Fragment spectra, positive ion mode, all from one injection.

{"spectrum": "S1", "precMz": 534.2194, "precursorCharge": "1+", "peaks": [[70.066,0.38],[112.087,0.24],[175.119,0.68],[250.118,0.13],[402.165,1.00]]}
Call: By mass alone: 112.087 C5H10N3+, 70.066 C4H8N+. Commonly read as 70.066 (proline immonium), though other structures fit. RT = 1.9 min

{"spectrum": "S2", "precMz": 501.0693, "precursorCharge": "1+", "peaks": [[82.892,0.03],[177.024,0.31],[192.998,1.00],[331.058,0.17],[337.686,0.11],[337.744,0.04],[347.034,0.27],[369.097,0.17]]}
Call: No annotation. RT = 1.8 min

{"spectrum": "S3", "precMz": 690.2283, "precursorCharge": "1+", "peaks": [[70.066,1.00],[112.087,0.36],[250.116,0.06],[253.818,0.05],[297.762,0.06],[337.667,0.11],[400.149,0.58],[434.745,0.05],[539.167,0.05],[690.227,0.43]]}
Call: By mass alone: 112.087 C5H10N3+, 70.066 C4H8N+. Commonly read as 70.066 (proline immonium), though other structures fit. Ranked ion formulas (unconfirmed): C35H36N3O12+, score 0.18. RT = 2.0 min

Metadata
Sample origin: Prunus africana
Mass spectrometer: Orbitrap Fusion
Run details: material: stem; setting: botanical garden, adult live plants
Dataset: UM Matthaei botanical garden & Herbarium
Keywords: Plant peptides
